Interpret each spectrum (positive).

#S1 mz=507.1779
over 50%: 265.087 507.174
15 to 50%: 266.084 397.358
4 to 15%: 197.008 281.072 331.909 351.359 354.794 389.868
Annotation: Ion formula probably C30H28NaO6+. This scan alone may not settle the call. Much of the strong signal is not assigned to this ion. Retention 7.8 min.

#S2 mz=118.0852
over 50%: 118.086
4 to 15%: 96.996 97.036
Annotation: Composition C5H12NO2+; not identified further. This scan alone may not settle the call. Retention 7.6 min.

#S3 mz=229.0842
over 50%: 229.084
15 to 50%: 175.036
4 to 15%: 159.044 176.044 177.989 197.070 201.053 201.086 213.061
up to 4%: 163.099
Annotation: Composition C14H13O3+; not identified further. This scan alone may not settle the call. Retention 7.6 min.

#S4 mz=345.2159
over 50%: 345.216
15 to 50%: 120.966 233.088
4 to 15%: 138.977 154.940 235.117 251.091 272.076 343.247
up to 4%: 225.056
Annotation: Composition C16H35NaO4P+; not identified further. This scan alone may not settle the call. Retention 7.7 min.

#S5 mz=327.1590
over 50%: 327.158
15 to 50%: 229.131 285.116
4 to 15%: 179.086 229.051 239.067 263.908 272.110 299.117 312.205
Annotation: Composition C20H23O4+; not identified further. This scan alone may not settle the call. Retention 7.7 min.

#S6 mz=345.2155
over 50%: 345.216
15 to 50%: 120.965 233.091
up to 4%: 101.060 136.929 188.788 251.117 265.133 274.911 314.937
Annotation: [M+Na]+ of C16H35O4P; a weak lead is Bis(2-ethylhexyl) phosphate, CCCCC(CC)COP(=O)(O)OCC(CC)CCCC or something close to it. Class: Organic phosphoric acids and derivatives. Retention 7.8 min.
Ranked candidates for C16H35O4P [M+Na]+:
- Bis(2-ethylhexyl) phosphate, CCCCC(CC)COP(=O)(O)OCC(CC)CCCC (0.47)
- dioctan-2-yl hydrogen phosphate, CCCCCCC(C)OP(=O)(O)OC(C)CCCCCC (0.03)
- other (0.50)
Assigned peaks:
- m/z 345.216 C16H35NaO4P+ (precursor)
- m/z 233.091 C8H19NaO4P+

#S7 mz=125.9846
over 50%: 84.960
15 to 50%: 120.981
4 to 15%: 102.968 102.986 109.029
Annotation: Probably not a sample metabolite as such: calcium adduct ion, CaC3H4NO2+. Retention 7.5 min.

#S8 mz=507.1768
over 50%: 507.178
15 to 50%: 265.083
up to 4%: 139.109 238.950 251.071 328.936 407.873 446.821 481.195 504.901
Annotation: Ion formula probably C30H28NaO6+. This scan alone may not settle the call. Retention 7.8 min.
Assigned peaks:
- m/z 507.178 C30H28NaO6+ (precursor)
- m/z 265.083 C15H14NaO3+
- m/z 251.071 C16H11O3+
- m/z 139.109 C7H16NaO+

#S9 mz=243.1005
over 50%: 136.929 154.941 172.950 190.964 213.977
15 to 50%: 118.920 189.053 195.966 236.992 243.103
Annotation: Composition C15H15O3+; not identified further. This scan alone may not settle the call. Much of the strong signal is not assigned to this ion. Retention 7.7 min.

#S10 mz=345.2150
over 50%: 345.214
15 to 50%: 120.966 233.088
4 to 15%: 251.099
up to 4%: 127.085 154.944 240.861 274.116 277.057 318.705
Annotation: Composition C16H35NaO4P+; not identified further. This scan alone may not settle the call. Retention 7.7 min.

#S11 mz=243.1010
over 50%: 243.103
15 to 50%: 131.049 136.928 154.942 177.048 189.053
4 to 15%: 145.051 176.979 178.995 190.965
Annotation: Composition C15H15O3+; not identified further. This scan alone may not settle the call. Retention 7.7 min.

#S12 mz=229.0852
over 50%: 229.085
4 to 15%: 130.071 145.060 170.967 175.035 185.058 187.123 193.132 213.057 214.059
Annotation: Composition C14H13O3+; not identified further. This scan alone may not settle the call. Retention 7.6 min.

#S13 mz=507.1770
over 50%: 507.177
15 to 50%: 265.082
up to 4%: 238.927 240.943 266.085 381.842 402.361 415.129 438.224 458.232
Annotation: Ion formula probably C30H28NaO6+. This scan alone may not settle the call. Retention 7.8 min.

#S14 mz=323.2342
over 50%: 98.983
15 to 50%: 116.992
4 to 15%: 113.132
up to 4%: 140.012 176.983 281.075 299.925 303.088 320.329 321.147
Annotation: Tentatively Bis(2-ethylhexyl) phosphate, CCCCC(CC)COP(=O)(O)OCC(CC)CCCC (C16H35O4P, [M+H]+). Class: Organic phosphoric acids and derivatives. Retention 7.7 min.
Ranked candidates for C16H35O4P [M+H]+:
- Bis(2-ethylhexyl) phosphate, CCCCC(CC)COP(=O)(O)OCC(CC)CCCC (0.62)
- other (0.38)
Assigned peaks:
- m/z 113.132 C8H17+
- m/z 98.983 H4O4P+

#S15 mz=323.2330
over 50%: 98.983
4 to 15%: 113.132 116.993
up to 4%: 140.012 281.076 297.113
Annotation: Tentatively Bis(2-ethylhexyl) phosphate, CCCCC(CC)COP(=O)(O)OCC(CC)CCCC (C16H35O4P, [M+H]+). Class: Organic phosphoric acids and derivatives. Retention 7.8 min.
Ranked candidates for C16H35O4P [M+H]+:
- Bis(2-ethylhexyl) phosphate, CCCCC(CC)COP(=O)(O)OCC(CC)CCCC (0.62)
- other (0.38)
Assigned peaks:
- m/z 113.132 C8H17+
- m/z 98.983 H4O4P+

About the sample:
Organism or sample type: Citrus sinensis
Acquired on: maXis 4G
Preparation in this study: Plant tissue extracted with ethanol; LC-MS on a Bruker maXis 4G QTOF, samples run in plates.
Run details: genotype: rootstock: Cleopatra Mandarin; strain: Temple; hlb disease rating: 4; material: Leaf
Study: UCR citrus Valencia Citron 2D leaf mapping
